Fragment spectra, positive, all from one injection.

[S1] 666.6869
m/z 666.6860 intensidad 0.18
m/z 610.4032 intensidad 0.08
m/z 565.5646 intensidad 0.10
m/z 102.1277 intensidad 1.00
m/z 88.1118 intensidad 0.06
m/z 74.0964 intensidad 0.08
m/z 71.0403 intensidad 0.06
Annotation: Ranked ion formulas (unconfirmed): C42H88N3O2+ (65% of fragment height). Eluted at 1199 s. Collision energy 21.

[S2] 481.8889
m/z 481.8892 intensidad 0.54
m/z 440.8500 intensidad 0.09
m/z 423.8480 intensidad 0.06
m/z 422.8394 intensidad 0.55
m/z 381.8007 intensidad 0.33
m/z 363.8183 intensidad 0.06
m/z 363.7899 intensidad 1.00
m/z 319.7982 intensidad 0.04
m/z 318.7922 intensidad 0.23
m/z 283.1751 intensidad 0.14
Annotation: Reads as inorganic or metal-containing ion. The spectrum may be mixed. Eluted at 1200 s. Collision energy 21.

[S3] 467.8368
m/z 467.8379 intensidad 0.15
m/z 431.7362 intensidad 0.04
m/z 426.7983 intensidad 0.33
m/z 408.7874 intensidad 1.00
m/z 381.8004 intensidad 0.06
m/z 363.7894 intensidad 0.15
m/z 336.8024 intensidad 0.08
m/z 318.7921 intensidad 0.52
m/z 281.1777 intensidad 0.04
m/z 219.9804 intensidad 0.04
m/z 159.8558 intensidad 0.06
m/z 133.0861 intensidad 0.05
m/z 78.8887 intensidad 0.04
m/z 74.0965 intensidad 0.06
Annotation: Reads as inorganic or metal-containing ion. Eluted at 1200 s. Collision energy 21.

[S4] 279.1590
m/z 279.1590 intensidad 0.06 <C16H23O4+ precursor>
m/z 167.0339 intensidad 0.40 <C8H7O4+ (C8H16 lost)>
m/z 149.0232 intensidad 1.00 <C8H5O3+ (C8H18O lost)>
m/z 71.0855 intensidad 0.09 <C5H11+>
m/z 57.0699 intensidad 0.06 <C4H9+>
Annotation: Tentatively MEHP, CCCCC(CC)COC(=O)c1ccccc1C(=O)O (C16H22O4, [M+H]+). Likely class: Benzene and substituted derivatives. Eluted at 1200 s. Collision energy 21.
Ranked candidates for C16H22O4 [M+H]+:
- MEHP, CCCCC(CC)COC(=O)c1ccccc1C(=O)O: 67%
- Octyl hydrogen phthalate, CCCCCCCCOC(=O)c1ccccc1C(=O)O: 4%
- not listed: 29%

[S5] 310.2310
m/z 310.2311 intensidad 1.00 <C17H32N3S+ precursor>
m/z 207.1855 intensidad 0.46 <C13H23N2+ (C4H9NS lost)>
m/z 125.1072 intensidad 0.21 <C7H13N2+ (C10H19NS lost)>
m/z 90.9767 intensidad 0.02
Annotation: Tentative composition C17H32N3S+. Eluted at 1200 s. Collision energy 21.
Ranked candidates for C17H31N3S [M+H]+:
- N,N'-dicyclohexylthiomorpholine-4-carboximidamide, C1CCC(N=C(NC2CCCCC2)N2CCSCC2)CC1: 46%
- not listed: 54%

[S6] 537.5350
m/z 537.5351 intensidad 1.00 <C34H69N2O2+ precursor>
m/z 299.3057 intensidad 0.41 <C18H39N2O+>
m/z 282.2791 intensidad 0.50 <C18H36NO+>
m/z 281.2950 intensidad 0.30 <C18H37N2+>
m/z 162.8397 intensidad 0.03
m/z 152.0356 intensidad 0.03
Annotation: [M+H]+ of C34H68N2O2; a weak lead is N-[2-(hexadecanoylamino)ethyl]hexadecanamide, CCCCCCCCCCCCCCCC(=O)NCCNC(=O)CCCCCCCCCCCCCCC or something close to it. Likely class: Fatty Acyls. Eluted at 1200 s. Collision energy 21.
Ranked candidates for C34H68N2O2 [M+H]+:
- N-[2-(hexadecanoylamino)ethyl]hexadecanamide, CCCCCCCCCCCCCCCC(=O)NCCNC(=O)CCCCCCCCCCCCCCC: 43%
- not listed: 57%

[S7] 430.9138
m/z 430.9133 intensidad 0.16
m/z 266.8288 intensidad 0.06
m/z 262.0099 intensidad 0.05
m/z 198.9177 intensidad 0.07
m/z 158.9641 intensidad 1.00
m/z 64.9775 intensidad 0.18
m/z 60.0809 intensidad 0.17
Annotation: Reads as inorganic or metal-containing ion. A better scan would help confirm this. The spectrum may be mixed. Eluted at 1200 s. Collision energy 21.

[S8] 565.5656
m/z 565.5664 intensidad 1.00 <C36H73N2O2+ precursor>
m/z 558.3278 intensidad 0.03
m/z 489.4338 intensidad 0.04
m/z 327.3367 intensidad 0.22 <C20H43N2O+>
m/z 310.3108 intensidad 0.26 <C20H40NO+>
m/z 309.3263 intensidad 0.12 <C20H41N2+>
m/z 299.3055 intensidad 0.17 <C18H39N2O+>
m/z 282.2794 intensidad 0.21 <C18H36NO+>
m/z 281.2951 intensidad 0.13 <C18H37N2+>
Annotation: Likely N-[2-(hexadecanoylamino)ethyl]octadecanamide, CCCCCCCCCCCCCCCCCC(=O)NCCNC(=O)CCCCCCCCCCCCCCC or a close isomer (C36H72N2O2, [M+H]+). Likely class: Fatty Acyls. Eluted at 1200 s. Collision energy 21.
Ranked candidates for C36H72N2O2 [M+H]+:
- N-[2-(hexadecanoylamino)ethyl]octadecanamide, CCCCCCCCCCCCCCCCCC(=O)NCCNC(=O)CCCCCCCCCCCCCCC: 73%
- not listed: 27%

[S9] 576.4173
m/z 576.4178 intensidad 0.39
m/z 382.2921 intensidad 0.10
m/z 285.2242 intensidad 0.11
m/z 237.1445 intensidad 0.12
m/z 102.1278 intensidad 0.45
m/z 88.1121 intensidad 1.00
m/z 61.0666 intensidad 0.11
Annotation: Unassigned. Eluted at 1201 s. Collision energy 21.

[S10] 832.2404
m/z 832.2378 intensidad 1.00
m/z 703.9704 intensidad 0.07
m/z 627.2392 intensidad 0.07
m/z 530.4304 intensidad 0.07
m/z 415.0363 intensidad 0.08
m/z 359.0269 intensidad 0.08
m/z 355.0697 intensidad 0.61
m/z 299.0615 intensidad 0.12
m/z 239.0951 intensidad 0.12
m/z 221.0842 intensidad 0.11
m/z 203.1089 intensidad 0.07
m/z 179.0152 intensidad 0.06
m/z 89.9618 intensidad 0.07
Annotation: Reads as siloxane background ion. Eluted at 1201 s. Collision energy 21.

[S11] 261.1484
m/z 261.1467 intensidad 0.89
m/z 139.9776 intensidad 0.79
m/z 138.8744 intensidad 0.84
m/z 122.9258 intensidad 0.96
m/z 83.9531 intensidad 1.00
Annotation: The ion is C16H21O3+. Another ion of the same compound would help confirm this. Eluted at 1202 s. Collision energy 21.

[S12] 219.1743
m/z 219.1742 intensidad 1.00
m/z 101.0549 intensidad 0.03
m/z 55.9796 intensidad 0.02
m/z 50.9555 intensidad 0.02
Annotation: Tentative composition C15H23O+. A better scan would help confirm this. Eluted at 1202 s. Collision energy 21.

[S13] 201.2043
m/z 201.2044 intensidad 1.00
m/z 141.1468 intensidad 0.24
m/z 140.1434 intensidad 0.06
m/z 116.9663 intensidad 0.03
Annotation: The ion is C12H26NO+. The selected precursor is its M+1 isotope peak. Eluted at 1203 s. Collision energy 21.

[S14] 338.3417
m/z 338.3416 intensidad 1.00 <C22H44NO+ precursor>
m/z 321.3159 intensidad 0.01 <C22H41O+ (NH3 lost)>
m/z 303.3051 intensidad 0.01 <C22H39+ (H2O + NH3 lost)>
m/z 256.2632 intensidad 0.06 <C16H34NO+ (C6H10 lost)>
m/z 128.1071 intensidad 0.01 <C7H14NO+>
m/z 95.0856 intensidad 0.01 <C7H11+>
m/z 83.0855 intensidad 0.01 <C6H11+>
m/z 57.0698 intensidad 0.01 <C4H9+>
Annotation: Ion C22H44NO+, likely [M+H]+ of C22H43NO; structure open. Eluted at 1204 s. Collision energy 21.
Ranked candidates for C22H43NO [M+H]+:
- N-cyclohexylhexadecanamide, CCCCCCCCCCCCCCCC(=O)NC1CCCCC1: 11%
- not listed: 89%

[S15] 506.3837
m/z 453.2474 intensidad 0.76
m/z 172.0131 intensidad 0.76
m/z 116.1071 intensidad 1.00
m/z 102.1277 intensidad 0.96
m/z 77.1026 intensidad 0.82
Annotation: The ion is C30H52NO5+. A better scan would help confirm this. Much of the strong signal is not assigned to this ion. Eluted at 1204 s. Collision energy 21.

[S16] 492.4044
m/z 492.4048 intensidad 0.08 <C30H54NO4+ precursor>
m/z 102.1277 intensidad 1.00 <C6H16N+>
m/z 85.1012 intensidad 0.06 <C6H13+>
Annotation: Tentative composition C30H54NO4+. Eluted at 1205 s. Collision energy 21.

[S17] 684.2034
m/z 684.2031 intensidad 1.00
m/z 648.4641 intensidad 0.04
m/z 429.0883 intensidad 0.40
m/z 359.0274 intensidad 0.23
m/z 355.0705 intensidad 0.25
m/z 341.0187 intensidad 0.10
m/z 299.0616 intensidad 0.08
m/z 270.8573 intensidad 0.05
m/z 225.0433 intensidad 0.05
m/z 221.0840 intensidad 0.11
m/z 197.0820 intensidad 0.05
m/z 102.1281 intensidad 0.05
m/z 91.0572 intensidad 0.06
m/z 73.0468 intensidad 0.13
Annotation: Reads as siloxane background ion. Eluted at 1205 s. Collision energy 21.

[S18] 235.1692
m/z 235.1691 intensidad 1.00 <C15H23O2+ precursor>
m/z 179.1071 intensidad 0.02 <C11H15O2+ (C4H8 lost)>
m/z 115.1305 intensidad 0.01
Annotation: Ion C15H23O2+, likely [M+H]+ of C15H22O2; structure open. A better scan would help confirm this. Eluted at 1205 s. Collision energy 21.
Ranked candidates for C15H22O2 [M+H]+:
- 3,5-Ditert-butyl-4-hydroxybenzaldehyde, CC(C)(C)c1cc(C=O)cc(C(C)(C)C)c1O: 32%
- 3,5-Di-tert-butylsalicylaldehyde, CC(C)(C)c1cc(C=O)c(O)c(C(C)(C)C)c1: 10%
- not listed: 58%

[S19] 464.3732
m/z 464.3730 intensidad 0.10 <C28H50NO4+ precursor>
m/z 74.0964 intensidad 1.00 <C4H12N+>
Annotation: Tentative composition C28H50NO4+. Eluted at 1206 s. Collision energy 21.

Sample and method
Sample origin: Homo sapiens; human cytomegalovirus
Instrument: Thermo Orbitrap Exploris 240
Method: positive mode, reversed phase C18
Strain: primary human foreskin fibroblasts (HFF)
Material: cultured primary fibroblast cells
Treatment: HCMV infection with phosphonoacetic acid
Time: 72 hours post infection
Dose: 100 ug/mL
Study: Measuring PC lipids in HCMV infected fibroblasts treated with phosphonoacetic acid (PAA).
